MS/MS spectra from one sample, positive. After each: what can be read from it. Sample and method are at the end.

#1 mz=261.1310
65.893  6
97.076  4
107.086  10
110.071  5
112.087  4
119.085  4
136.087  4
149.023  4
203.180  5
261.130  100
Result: Low-mass fragments fit 136.087 C7H10N3+, 119.085 C9H11+, 112.087 C5H10N3+, 110.071 C5H8N3+, 107.086 C8H11+, 97.076 C5H9N2+. Commonly read as 110.071 (histidine immonium), though other structures fit. RT = 0.8 min

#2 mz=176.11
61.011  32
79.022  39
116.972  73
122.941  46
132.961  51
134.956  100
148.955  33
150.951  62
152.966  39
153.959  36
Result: No confident match or formula. RT = 0.8 min

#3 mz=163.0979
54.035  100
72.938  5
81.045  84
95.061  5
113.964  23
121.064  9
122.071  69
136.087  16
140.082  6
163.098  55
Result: Low-mass fragments fit 136.087 C7H10N3+, 122.071 C6H8N3+, 95.061 C5H7N2+, 81.045 C4H5N2+. RT = 0.8 min

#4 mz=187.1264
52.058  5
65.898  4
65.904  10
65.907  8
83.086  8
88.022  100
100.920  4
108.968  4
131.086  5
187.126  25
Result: Unknown. RT = 0.1 min

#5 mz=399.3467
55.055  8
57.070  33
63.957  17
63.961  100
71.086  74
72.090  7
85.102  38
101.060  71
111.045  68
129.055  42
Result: Low-mass fragments fit 129.055 C6H9O3+, 111.045 C6H7O2+, 101.060 C5H9O2+, 85.102 C6H13+, 57.070 C4H9+. RT = 0.7 min

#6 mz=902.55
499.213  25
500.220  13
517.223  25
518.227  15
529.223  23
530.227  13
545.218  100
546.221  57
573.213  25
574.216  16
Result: C55H73N4O7+; most likely C55H72N4O7 as [M+H]+. No structure assigned. The selected precursor is its M+1 isotope peak. Confidence 0.83. RT = 0.8 min

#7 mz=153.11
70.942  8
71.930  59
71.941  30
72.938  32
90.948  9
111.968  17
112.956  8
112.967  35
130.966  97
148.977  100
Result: Reads as inorganic or metal-containing ion. Confidence 0.80. RT = 0.8 min

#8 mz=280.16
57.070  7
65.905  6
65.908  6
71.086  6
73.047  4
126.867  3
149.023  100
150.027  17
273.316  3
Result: Low-mass fragments fit 71.086 C5H11+, 57.070 C4H9+. RT = 0.2 min

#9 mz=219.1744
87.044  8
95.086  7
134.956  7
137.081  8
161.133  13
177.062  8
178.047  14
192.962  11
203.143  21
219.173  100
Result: Low-mass fragments fit 161.133 C12H17+, 95.086 C7H11+. RT = 0.8 min

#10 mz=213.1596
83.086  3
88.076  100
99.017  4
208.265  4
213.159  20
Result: Low-mass fragments fit 88.076 C4H10NO+. RT = 0.1 min

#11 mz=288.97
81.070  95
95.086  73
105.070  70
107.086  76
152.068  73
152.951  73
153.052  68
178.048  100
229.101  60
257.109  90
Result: Low-mass fragments fit 81.070 C6H9+. RT = 0.8 min

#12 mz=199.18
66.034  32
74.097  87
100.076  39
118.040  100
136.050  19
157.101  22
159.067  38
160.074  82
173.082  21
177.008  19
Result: Low-mass fragments fit 100.076 C5H10NO+, 74.097 C4H12N+. RT = 0.8 min

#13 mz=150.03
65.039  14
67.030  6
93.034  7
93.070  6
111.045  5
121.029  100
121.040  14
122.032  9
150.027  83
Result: Low-mass fragments fit 111.045 C6H7O2+, 93.034 C6H5O+, 67.030 C3H3N2+. RT = 0.4 min

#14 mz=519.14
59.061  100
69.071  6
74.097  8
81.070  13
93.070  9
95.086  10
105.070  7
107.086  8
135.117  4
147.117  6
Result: Reads as siloxane background ion. This scan alone may not settle the call. Confidence 0.93. RT = 0.8 min

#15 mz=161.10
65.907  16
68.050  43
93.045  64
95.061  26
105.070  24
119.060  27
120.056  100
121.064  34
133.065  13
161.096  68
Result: Unknown. RT = 0.3 min

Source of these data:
Sample origin: Euphorbiaceae
MS platform: Q-Exactive Plus
Study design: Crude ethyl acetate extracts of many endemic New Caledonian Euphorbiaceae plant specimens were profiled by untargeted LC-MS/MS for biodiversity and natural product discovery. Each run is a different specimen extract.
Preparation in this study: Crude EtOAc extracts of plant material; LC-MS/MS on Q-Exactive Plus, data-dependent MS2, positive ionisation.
Extract: ethyl acetate
Material: plant crude extract
Method: Q-Exactive Plus, ddMS2, positive mode
Setting: New Caledonia
Study: New Caledonian Euphorbiaceae part2
